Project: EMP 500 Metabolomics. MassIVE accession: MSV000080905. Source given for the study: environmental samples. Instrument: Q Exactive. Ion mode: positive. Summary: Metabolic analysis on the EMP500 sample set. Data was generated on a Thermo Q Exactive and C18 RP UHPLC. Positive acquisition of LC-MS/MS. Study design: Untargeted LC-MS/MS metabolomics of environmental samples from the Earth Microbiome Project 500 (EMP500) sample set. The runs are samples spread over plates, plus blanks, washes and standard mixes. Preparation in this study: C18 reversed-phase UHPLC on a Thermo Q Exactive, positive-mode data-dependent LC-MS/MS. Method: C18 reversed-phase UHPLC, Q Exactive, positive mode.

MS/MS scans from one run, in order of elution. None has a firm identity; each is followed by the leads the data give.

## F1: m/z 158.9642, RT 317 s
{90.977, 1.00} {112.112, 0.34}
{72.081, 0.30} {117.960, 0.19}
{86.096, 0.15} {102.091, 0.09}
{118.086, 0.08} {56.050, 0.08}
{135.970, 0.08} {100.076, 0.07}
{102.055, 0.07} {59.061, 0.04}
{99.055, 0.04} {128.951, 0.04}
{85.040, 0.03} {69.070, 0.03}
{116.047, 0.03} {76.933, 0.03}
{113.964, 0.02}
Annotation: No confident formula. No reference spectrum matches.

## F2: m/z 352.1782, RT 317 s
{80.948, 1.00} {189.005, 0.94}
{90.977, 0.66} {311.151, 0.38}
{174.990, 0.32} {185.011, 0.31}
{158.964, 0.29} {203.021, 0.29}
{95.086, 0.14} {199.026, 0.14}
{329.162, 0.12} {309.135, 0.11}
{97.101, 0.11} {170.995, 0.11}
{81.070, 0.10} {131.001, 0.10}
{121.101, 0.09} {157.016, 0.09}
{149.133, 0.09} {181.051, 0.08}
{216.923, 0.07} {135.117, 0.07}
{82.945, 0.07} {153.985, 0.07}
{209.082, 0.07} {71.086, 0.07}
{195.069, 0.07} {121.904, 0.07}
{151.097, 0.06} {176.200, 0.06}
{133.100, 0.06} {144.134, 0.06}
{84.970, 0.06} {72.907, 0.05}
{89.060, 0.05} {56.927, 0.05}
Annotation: Reads as iron adduct ion (FeC15H33N2O2Na+).

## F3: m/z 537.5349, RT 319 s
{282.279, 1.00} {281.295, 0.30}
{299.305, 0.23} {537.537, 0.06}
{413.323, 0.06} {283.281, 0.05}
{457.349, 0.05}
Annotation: Tentatively N-[2-(hexadecanoylamino)ethyl]hexadecanamide, CCCCCCCCCCCCCCCC(=O)NCCNC(=O)CCCCCCCCCCCCCCC or a related isomer (C34H68N2O2, [M+H]+).
Candidates for C34H68N2O2 [M+H]+, with the chance of each: N-[2-(hexadecanoylamino)ethyl]hexadecanamide, CCCCCCCCCCCCCCCC(=O)NCCNC(=O)CCCCCCCCCCCCCCC: 0.55; 2-hexyl-N-[2-(2-hexyldecanoylamino)ethyl]decanamide, CCCCCCCCC(CCCCCC)C(=O)NCCNC(=O)C(CCCCCC)CCCCCCCC: 0.04; not listed: 0.41
Peak assignments: 281.295 = C18H37N2+; 282.279 = C18H36NO+; 299.305 = C18H39N2O+; 537.537 = precursor

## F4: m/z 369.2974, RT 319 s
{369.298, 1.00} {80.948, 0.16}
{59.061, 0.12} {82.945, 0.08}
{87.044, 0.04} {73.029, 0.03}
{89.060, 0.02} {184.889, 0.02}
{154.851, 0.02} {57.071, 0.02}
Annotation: Tentative composition C20H42NaO4+. This ion alone may not settle the call.

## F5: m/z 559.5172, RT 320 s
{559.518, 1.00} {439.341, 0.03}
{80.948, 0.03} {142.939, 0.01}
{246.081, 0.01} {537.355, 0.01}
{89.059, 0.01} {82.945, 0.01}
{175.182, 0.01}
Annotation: Composition C34H68N2NaO2+; not identified further. This ion alone may not settle the call.

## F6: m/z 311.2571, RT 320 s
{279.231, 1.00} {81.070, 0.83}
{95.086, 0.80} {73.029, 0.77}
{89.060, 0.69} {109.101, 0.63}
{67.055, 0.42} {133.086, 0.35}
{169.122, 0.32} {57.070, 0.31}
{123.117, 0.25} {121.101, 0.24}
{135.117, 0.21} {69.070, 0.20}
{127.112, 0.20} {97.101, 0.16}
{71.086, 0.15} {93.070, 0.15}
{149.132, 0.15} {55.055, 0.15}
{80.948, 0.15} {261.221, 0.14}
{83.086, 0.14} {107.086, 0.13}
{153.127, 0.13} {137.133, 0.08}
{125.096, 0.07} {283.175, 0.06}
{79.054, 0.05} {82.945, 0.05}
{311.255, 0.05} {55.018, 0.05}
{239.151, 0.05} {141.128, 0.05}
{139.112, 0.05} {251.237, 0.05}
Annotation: Likely the lipid FA 18:2;O methyl ester (C19H34O3, [M+H]+).
Peak assignments: 55.018 = C3H3O+; 55.055 = C4H7+; 57.070 = C4H9+; 67.055 = C5H7+; 69.070 = C5H9+; 71.086 = C5H11+; 73.029 = C3H5O2+; 79.054 = C6H7+; 81.070 = C6H9+; 83.086 = C6H11+; 93.070 = C7H9+; 95.086 = C7H11+; 97.101 = C7H13+; 107.086 = C8H11+; 109.101 = C8H13+; 121.101 = C9H13+; 123.117 = C9H15+; 125.096 = C8H13O+; 127.112 = C8H15O+; 135.117 = C10H15+; 137.133 = C10H17+; 139.112 = C9H15O+; 141.128 = C9H17O+; 149.132 = C11H17+; 153.127 = C10H17O+; 169.122 = C10H17O2+; 251.237 = C17H31O+ (loss of C2H4O2); 261.221 = C18H29O+ (loss of CH6O2); 279.231 = C18H31O2+ (loss of CH4O); 311.255 = precursor

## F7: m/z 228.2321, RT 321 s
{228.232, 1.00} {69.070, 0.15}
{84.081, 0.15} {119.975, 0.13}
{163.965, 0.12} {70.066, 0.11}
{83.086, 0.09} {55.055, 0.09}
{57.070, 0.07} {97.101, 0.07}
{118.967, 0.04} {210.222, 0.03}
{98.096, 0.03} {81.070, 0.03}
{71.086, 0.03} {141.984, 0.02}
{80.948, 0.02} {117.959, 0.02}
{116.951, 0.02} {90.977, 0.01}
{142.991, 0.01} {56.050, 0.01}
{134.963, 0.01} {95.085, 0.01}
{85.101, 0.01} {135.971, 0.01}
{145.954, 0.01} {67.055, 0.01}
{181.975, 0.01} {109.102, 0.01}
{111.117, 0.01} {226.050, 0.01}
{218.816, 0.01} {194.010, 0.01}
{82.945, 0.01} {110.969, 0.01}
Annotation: Likely formula C14H29NO ([M+H]+, ion C14H30NO+).
Peak assignments: 55.055 = C4H7+; 56.050 = C3H6N+; 57.070 = C4H9+; 67.055 = C5H7+; 69.070 = C5H9+; 70.066 = C4H8N+; 71.086 = C5H11+; 81.070 = C6H9+; 83.086 = C6H11+; 84.081 = C5H10N+; 85.101 = C6H13+; 95.085 = C7H11+; 97.101 = C7H13+; 98.096 = C6H12N+; 109.102 = C8H13+; 111.117 = C8H15+; 210.222 = C14H28N+ (loss of H2O); 228.232 = precursor

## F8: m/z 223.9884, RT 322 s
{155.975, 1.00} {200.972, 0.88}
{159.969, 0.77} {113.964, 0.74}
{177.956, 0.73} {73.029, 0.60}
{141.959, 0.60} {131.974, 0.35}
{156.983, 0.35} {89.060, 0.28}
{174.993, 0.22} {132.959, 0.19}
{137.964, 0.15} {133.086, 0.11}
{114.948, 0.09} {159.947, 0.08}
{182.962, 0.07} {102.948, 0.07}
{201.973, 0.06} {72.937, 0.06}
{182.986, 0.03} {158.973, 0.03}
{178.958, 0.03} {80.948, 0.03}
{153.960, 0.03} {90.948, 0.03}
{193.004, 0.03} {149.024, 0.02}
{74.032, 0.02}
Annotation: Likely inorganic or metal-containing ion.

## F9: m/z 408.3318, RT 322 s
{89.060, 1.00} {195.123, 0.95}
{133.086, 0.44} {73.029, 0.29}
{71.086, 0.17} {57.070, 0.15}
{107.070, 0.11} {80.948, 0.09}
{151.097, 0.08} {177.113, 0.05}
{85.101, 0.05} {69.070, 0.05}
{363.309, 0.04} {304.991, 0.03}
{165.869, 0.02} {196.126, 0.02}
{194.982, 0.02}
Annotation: Tentatively 2-[2-[2-(2-dodecoxyethoxy)ethoxy]ethoxy]ethyl formate, CCCCCCCCCCCCOCCOCCOCCOCCOC=O or a related isomer (C21H42O6, [M+NH4]+). Class: Carboxylic acids and derivatives.
Candidates for C21H42O6 [M+NH4]+, with the chance of each: 2-[2-[2-(2-dodecoxyethoxy)ethoxy]ethoxy]ethyl formate, CCCCCCCCCCCCOCCOCCOCCOCCOC=O: 0.70; not listed: 0.30
Peak assignments: 57.070 = C4H9+; 69.070 = C5H9+; 71.086 = C5H11+; 73.029 = C3H5O2+; 85.101 = C6H13+; 107.070 = C4H11O3+; 151.097 = C6H15O4+; 195.123 = C8H19O5+

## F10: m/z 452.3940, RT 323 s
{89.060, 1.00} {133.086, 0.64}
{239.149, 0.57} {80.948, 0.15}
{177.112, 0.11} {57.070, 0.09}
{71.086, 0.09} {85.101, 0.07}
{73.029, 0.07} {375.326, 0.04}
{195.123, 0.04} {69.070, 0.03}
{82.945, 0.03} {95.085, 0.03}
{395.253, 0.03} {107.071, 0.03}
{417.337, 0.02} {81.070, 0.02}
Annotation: Likely CCCCCCCCCCCCCCOCCOCCOCCOCCOCCO or a close isomer (C24H50O6, [M+NH4]+).
Candidates for C24H50O6 [M+NH4]+, with the chance of each: CCCCCCCCCCCCCCOCCOCCOCCOCCOCCO: 0.73; not listed: 0.27
Peak assignments: 57.070 = C4H9+; 71.086 = C5H11+; 73.029 = C3H5O2+; 85.101 = C6H13+; 239.149 = C10H23O6+

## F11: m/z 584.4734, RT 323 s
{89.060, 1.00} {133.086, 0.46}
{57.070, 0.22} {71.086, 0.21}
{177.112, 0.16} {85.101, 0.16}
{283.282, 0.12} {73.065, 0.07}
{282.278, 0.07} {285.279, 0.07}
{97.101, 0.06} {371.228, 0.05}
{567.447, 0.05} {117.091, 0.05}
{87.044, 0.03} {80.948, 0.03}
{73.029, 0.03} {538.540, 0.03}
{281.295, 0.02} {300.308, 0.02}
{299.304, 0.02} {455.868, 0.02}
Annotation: Tentatively CCCCCCCCCCCCCCOCCOCCOCCOCCOCCOCCOCCOCCO or a related isomer (C30H62O9, [M+NH4]+).
Candidates for C30H62O9 [M+NH4]+, with the chance of each: CCCCCCCCCCCCCCOCCOCCOCCOCCOCCOCCOCCOCCO: 0.59; not listed: 0.41
Peak assignments: 57.070 = C4H9+; 71.086 = C5H11+; 73.065 = C4H9O+; 85.101 = C6H13+; 89.060 = C4H9O2+; 97.101 = C7H13+; 117.091 = C6H13O2+; 133.086 = C6H13O3+; 177.112 = C8H17O4+; 282.278 = C18H36NO+; 285.279 = C18H37O2+; 371.228 = C16H35O9+; 567.447 = C30H63O9+ (loss of NH3)

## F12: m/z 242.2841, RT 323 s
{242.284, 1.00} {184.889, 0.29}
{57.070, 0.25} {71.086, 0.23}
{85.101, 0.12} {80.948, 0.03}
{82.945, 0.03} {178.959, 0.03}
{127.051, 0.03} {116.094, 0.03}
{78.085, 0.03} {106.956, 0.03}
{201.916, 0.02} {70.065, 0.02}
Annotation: Composition C16H36N+; not identified further. A better scan would help confirm this.
Peak assignments: 57.070 = C4H9+; 71.086 = C5H11+; 85.101 = C6H13+; 242.284 = precursor

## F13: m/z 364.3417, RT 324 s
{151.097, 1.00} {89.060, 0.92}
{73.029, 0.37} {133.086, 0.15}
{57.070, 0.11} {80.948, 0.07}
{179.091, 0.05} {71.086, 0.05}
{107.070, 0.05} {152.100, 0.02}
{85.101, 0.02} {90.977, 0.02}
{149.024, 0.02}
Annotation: Likely 2-[2-(2-tetradecoxyethoxy)ethoxy]ethanol, CCCCCCCCCCCCCCOCCOCCOCCO or a close isomer (C20H42O4, [M+NH4]+).
Candidates for C20H42O4 [M+NH4]+, with the chance of each: 2-[2-(2-tetradecoxyethoxy)ethoxy]ethanol, CCCCCCCCCCCCCCOCCOCCOCCO: 0.71; not listed: 0.29
Peak assignments: 57.070 = C4H9+; 71.086 = C5H11+; 73.029 = C3H5O2+; 107.070 = C4H11O3+; 151.097 = C6H15O4+

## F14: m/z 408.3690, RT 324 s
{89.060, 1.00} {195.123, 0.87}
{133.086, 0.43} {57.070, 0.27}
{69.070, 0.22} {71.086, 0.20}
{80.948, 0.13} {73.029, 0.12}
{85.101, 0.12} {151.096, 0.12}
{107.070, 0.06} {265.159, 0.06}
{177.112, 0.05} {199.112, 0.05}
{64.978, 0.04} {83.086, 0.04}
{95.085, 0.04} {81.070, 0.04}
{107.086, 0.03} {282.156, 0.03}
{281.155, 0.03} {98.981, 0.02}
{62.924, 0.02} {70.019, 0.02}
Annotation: Tentatively 2-[2-[2-(2-tetradecoxyethoxy)ethoxy]ethoxy]ethanol, CCCCCCCCCCCCCCOCCOCCOCCOCCO or a related isomer (C22H46O5, [M+NH4]+). Class: Organooxygen compounds.
Candidates for C22H46O5 [M+NH4]+, with the chance of each: 2-[2-[2-(2-tetradecoxyethoxy)ethoxy]ethoxy]ethanol, CCCCCCCCCCCCCCOCCOCCOCCOCCO: 0.54; not listed: 0.46
Peak assignments: 57.070 = C4H9+; 69.070 = C5H9+; 71.086 = C5H11+; 73.029 = C3H5O2+; 85.101 = C6H13+; 107.070 = C4H11O3+; 151.096 = C6H15O4+; 195.123 = C8H19O5+

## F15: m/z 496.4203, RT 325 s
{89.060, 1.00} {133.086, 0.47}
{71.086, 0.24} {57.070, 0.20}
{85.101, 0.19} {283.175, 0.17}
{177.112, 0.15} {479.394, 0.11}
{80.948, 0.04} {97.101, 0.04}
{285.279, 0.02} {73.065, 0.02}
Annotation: Tentatively 3,6,9,12,15,18-Hexaoxadotriacontan-1-ol, CCCCCCCCCCCCCCOCCOCCOCCOCCOCCOCCO or a related isomer (C26H54O7, [M+NH4]+). Class: Organooxygen compounds.
Candidates for C26H54O7 [M+NH4]+, with the chance of each: 3,6,9,12,15,18-Hexaoxadotriacontan-1-ol, CCCCCCCCCCCCCCOCCOCCOCCOCCOCCOCCO: 0.59; not listed: 0.41
Peak assignments: 57.070 = C4H9+; 71.086 = C5H11+; 85.101 = C6H13+; 283.175 = C12H27O7+; 479.394 = C26H55O7+ (loss of NH3)
